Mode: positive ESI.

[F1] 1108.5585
114.0917	10	C6H12NO+
255.2069	23
332.0721	9
352.0981	14	C23H14NO3+
490.2810	9	C27H40NO7+
653.3916	10	C35H57O11+
688.5878	11	C43H78NO5+
874.7531	9
1030.5289	16	C50H80NO21+ (C2H6O3 lost)
1048.5342	49	C50H82NO22+ (C2H4O2 lost)
1049.5223	35	C50H81O23+ (C2H5NO lost)
1050.5323	11
1090.5223	14
1108.5547	100	precursor
Best ion formula, uncertain: C52H86NO24+. A better scan would help confirm this. Estimated probability 0.73. Retention time: 190 s.

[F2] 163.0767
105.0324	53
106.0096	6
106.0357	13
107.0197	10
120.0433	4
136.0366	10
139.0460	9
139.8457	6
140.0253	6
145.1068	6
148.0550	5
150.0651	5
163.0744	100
Best ion formula, uncertain: C10H11O2+. A better scan would help confirm this. Retention time: 173 s.

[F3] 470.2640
119.0488	6	C8H7O+
147.0446	20	C9H7O2+
148.0447	3
177.0535	12
206.1180	6	C12H16NO2+
236.1275	18	C13H18NO3+
237.1311	6
253.1534	3	C13H21N2O3+
277.1933	4
294.2168	6	C16H28N3O2+
307.2037	9
324.2249	27
325.2307	10
470.2650	100	precursor
Likely formula C26H35N3O5 ([M+H]+, ion C26H36N3O5+). Estimated probability 0.94. Retention time: 162 s.

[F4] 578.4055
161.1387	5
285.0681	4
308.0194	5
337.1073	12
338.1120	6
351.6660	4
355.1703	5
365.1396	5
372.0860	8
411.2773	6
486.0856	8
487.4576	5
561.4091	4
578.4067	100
Best ion formula, uncertain: C33H56NO7+. A better scan would help confirm this. Retention time: 208 s.

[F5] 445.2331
122.0378	1
137.0592	26	C8H9O2+
138.0645	2
179.0681	6
249.1636	2	C19H21+
250.0751	1
250.1431	35	C14H20NO3+
251.1472	6
267.1700	36	C14H23N2O3+
268.1729	9
269.1758	1
445.2330	100	precursor
[M+H]+ of C24H32N2O6; best candidate, uncertain: JBIR-94, COc1cc(CCC(=O)NCCCCNC(=O)CCc2ccc(O)c(OC)c2)ccc1O. Estimated probability 0.67. Retention time: 186 s.
Possible structures for C24H32N2O6 [M+H]+ (probability): JBIR-94, COc1cc(CCC(=O)NCCCCNC(=O)CCc2ccc(O)c(OC)c2)ccc1O, p=0.67 | none of these, p=0.33

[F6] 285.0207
92.0506	20	C6H6N+
105.0381	9
108.0451	12	C6H6NO+
112.1151	8
130.0219	9
156.0112	100	C6H6NO2S+
157.0154	16
159.0980	9
188.0314	15
232.0474	9
234.0429	15
262.0550	8
267.1878	9
285.0206	49	precursor
[M+H]+ of C10H9ClN4O2S; best candidate, uncertain: Sulfaclozine, Nc1ccc(S(=O)(=O)Nc2cncc(Cl)n2)cc1. Estimated probability 0.56. Retention time: 152 s.
Possible structures for C10H9ClN4O2S [M+H]+ (probability): Sulfaclozine, Nc1ccc(S(=O)(=O)Nc2cncc(Cl)n2)cc1, p=0.56 | Sulfachloropyridazine, Nc1ccc(S(=O)(=O)Nc2ccc(Cl)nn2)cc1, p=0.38 | none of these, p=0.06

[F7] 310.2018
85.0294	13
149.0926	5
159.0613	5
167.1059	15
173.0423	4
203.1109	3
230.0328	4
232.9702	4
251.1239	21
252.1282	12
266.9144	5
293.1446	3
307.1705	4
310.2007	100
Likely formula C17H27NO4 ([M+H]+, ion C17H28NO4+). Retention time: 200 s.

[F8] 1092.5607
163.0581	7
166.1209	5
255.2101	15	C19H27+
325.1078	5	C19H17O5+
337.1020	7
1014.5228	6	C50H80NO20+ (C2H6O3 lost)
1015.5471	5	C51H83O20+ (CH3NO3 lost)
1031.4568	5
1032.5388	54	C50H82NO21+ (C2H4O2 lost)
1033.5448	36
1034.5538	7	C50H84NO21+ (C2H2O2 lost)
1074.5466	9	C52H84NO22+ (H2O lost)
1077.5709	6
1092.5583	100	precursor
Best ion formula, uncertain: C52H86NO23+. Estimated probability 0.79. Retention time: 207 s.
Possible structures for C52H85NO23 [M+H]+ (probability): CC(=O)OC1CC(C)CNC12OC1CC3C4CCC5CC(OC6OC(CO)C(OC7OC(CO)C(O)C(OC8OCC(O)C(O)C8O)C7OC7OC(CO)C(O)C(O)C7O)C(O)C6O)CCC5(C)C4CCC3(C)C1C2C, p=0.21 | none of these, p=0.79

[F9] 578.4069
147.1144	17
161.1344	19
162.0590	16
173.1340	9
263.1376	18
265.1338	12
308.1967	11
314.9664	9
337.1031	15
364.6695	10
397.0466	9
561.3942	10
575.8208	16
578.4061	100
Best ion formula, uncertain: C33H56NO7+. Retention time: 210 s.

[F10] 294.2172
105.0702	2
115.9339	4
129.1403	4
178.9965	3
189.0144	3
191.1061	3
206.0775	3
206.1167	93	C12H16NO2+ (C4H12N2 lost)
207.1195	16
223.1456	6	C12H19N2O2+ (C4H9N lost)
277.1884	21
278.1974	7
291.9179	3
294.2156	100	precursor
Best ion formula, uncertain: C16H28N3O2+. A better scan would help confirm this. Estimated probability 0.71. Retention time: 159 s.

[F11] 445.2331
137.0595	25	C8H9O2+
138.0637	3
179.0685	4
228.1136	1
249.1557	1
250.1431	36	C14H20NO3+
251.1465	6
252.1512	1
267.1691	34	C14H23N2O3+
268.1141	1
268.1726	7
269.1761	1
445.2331	100	precursor
[M+H]+ of C24H32N2O6; best candidate, uncertain: JBIR-94, COc1cc(CCC(=O)NCCCCNC(=O)CCc2ccc(O)c(OC)c2)ccc1O. Estimated probability 0.67. Retention time: 185 s.
Possible structures for C24H32N2O6 [M+H]+ (probability): JBIR-94, COc1cc(CCC(=O)NCCCCNC(=O)CCc2ccc(O)c(OC)c2)ccc1O, p=0.67 | none of these, p=0.33

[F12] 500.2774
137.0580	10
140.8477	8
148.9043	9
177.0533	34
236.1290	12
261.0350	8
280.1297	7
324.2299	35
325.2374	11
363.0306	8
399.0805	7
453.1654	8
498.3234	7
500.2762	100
The ion is C27H38N3O6+. A better scan would help confirm this. Retention time: 168 s.

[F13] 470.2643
147.0427	27
148.0441	7
177.0376	9
177.0589	7
179.0032	7
236.1249	33	C8H18N3O5+
241.0544	6
306.2165	6	C17H28N3O2+
307.2071	13	C22H27O+
324.2308	42
337.1060	6
427.1150	7
445.1372	9
470.2656	100	precursor
Likely formula C26H35N3O5 ([M+H]+, ion C26H36N3O5+). A better scan would help confirm this. Estimated probability 0.70. Retention time: 161 s.

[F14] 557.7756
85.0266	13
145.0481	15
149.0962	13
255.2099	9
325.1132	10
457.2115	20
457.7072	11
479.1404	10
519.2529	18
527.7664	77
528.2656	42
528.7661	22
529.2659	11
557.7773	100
Mass differences fit CH2O to 527.7664. Retention time: 207 s.

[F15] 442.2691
130.1282	4
139.0794	5
147.0401	8	C4H7N2O4+
205.1320	7	C12H17N2O+
206.1163	22	C12H16NO2+
207.1168	9
244.9425	4
277.1901	11	C16H25N2O2+
294.2157	14	C16H28N3O2+
399.0768	7
401.1948	4
425.2420	6	C25H33N2O4+ (NH3 lost)
440.2548	38
442.2701	100	precursor
Best ion formula, uncertain: C25H36N3O4+. A better scan would help confirm this. Estimated probability 0.75. Retention time: 154 s.

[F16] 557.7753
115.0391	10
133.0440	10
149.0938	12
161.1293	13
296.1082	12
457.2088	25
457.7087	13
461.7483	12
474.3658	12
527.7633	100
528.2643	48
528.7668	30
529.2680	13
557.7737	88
Mass differences fit CH2O to 527.7633. By mass alone: 115.0391 C5H7O3+. Retention time: 206 s.

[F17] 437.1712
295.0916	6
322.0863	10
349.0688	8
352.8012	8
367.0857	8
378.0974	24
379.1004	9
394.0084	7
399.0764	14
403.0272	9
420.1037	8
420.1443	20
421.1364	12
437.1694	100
Best ion formula, uncertain: C24H25N2O6+. Retention time: 190 s.

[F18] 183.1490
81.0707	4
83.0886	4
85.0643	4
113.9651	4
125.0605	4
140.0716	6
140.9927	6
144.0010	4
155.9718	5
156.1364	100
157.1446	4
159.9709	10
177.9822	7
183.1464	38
The ion is C10H19N2O+. A better scan would help confirm this. Much of the strong signal is not assigned to this ion. Retention time: 179 s.

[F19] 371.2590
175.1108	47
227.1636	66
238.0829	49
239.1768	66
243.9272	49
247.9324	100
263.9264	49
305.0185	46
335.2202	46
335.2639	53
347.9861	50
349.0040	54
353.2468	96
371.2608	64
Best ion formula, uncertain: C24H35O3+. Much of the strong signal is not assigned to this ion. Retention time: 232 s.

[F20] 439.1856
147.0429	92	C9H7O2+
201.0520	38	C7H9N2O5+
204.1034	37	C12H14NO2+
206.1199	16
220.1336	17	C13H18NO2+
256.0595	29	C14H10NO4+
267.0580	15
277.1903	27
292.2012	28
294.2139	14
323.0979	37
324.0892	16
422.1569	18	C24H24NO6+ (NH3 lost)
439.1890	100	precursor
Best ion formula, uncertain: C24H27N2O6+. A better scan would help confirm this. Estimated probability 0.72. Retention time: 163 s.

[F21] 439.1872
119.0497	7	C8H7O+
147.0430	100	C9H7O2+
148.0471	10
201.0591	16
204.1009	40	C12H14NO2+
205.1006	10	C16H13+
206.1151	11
256.0562	14
274.1945	9
275.1763	9	C16H23N2O2+
292.1998	59
293.2099	11
422.1510	9
439.1828	29	precursor
Likely formula C24H26N2O6 ([M+H]+, ion C24H27N2O6+). A better scan would help confirm this. Estimated probability 0.70. Retention time: 165 s.

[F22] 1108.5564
161.1305	12
430.3134	9
446.9007	11	C5H3O24+
530.5391	10
860.9127	9
1001.4984	11	C49H77O21+
1030.5046	15	C46H80NO24+ (C6H6 lost)
1048.5387	29	C50H82NO22+ (C2H4O2 lost)
1049.5396	19
1050.5488	12	C50H84NO22+ (C2H2O2 lost)
1090.5316	10
1091.5352	11	C52H83O24+ (NH3 lost)
1092.5358	13
1108.5454	100	precursor
Best ion formula, uncertain: C52H86NO24+. A better scan would help confirm this. Estimated probability 0.73. Retention time: 191 s.

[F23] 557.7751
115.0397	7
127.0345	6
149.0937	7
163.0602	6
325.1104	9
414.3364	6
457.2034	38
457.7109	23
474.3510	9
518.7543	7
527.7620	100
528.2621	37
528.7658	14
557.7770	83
Mass differences fit CH2O to 527.7620. By mass alone: 115.0397 C5H7O3+. Retention time: 207 s.

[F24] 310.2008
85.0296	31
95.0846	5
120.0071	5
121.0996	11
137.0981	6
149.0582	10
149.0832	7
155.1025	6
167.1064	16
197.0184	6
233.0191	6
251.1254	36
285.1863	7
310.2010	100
Best ion formula, uncertain: C17H28NO4+. Retention time: 199 s.

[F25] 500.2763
86.0970	9	C5H12N+
137.0605	8	C8H9O2+
145.0285	12	C9H5O2+
149.0634	9
177.0554	27	C10H9O3+
179.0713	8	C10H11O3+
236.1286	43	C13H18NO3+
237.1356	11
307.2003	15	C17H27N2O3+
324.2293	30	C17H30N3O3+
325.2338	18
380.2360	10	C23H30N3O2+
498.2021	9
500.2730	100	precursor
Likely formula C27H37N3O6 ([M+H]+, ion C27H38N3O6+). Estimated probability 0.82. Retention time: 166 s.
Possible structures for C27H37N3O6 [M+H]+ (probability): COc1cc(C=CC(=O)NCCCCNCCCNC(=O)CCc2ccc(O)c(OC)c2)ccc1O (in silico), p=0.06 | COc1cc(C=CC(=O)NCCCCNCCCNC(O)C=Cc2ccc(O)c(OC)c2)ccc1O, p=0.05 | none of these, p=0.89

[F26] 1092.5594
163.0580	7
227.0340	3	C13H7O4+
255.2108	7	C19H27+
256.2120	3
259.0986	3
273.2169	9
436.2932	3	C21H42NO8+
1003.5065	6	C49H79O21+ (C3H7NO2 lost)
1032.5356	48	C50H82NO21+ (C2H4O2 lost)
1033.5353	25
1034.5364	8
1035.5513	5
1075.5483	4
1092.5602	100	precursor
The ion is C52H86NO23+. A better scan would help confirm this. Estimated probability 0.94. Retention time: 208 s.

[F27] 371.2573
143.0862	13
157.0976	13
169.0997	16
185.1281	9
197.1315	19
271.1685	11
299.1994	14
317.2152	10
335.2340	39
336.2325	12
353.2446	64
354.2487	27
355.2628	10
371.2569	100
The ion is C24H35O3+. Retention time: 253 s.

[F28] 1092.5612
121.1004	6	C9H13+
127.0381	6	C6H7O3+
140.1060	5
149.1006	7
166.1182	5
181.0695	9	C6H13O6+
241.0746	5
255.2091	12	C19H27+
273.2187	7
337.1082	6	C20H17O5+
1032.5365	40	C50H82NO21+ (C2H4O2 lost)
1033.5396	24
1074.5463	7	C52H84NO22+ (H2O lost)
1092.5581	100	precursor
Best ion formula, uncertain: C52H86NO23+. Estimated probability 0.79. Retention time: 206 s.

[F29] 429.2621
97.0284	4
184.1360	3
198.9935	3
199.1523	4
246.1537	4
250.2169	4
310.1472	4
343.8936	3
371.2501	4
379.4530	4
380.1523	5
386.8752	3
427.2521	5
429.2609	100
Best ion formula, uncertain: C24H38NaO5+. A better scan would help confirm this. Retention time: 252 s.

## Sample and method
Organism: Homo sapiens
MS platform: impact
This injection: time: day 2; extract: ethanol-water (9:1); method: C18 reverse phase, ESI positive, Maxis Impact HD; material: feces; clinical group: healthy
Title: Malawi Legume Study
Repository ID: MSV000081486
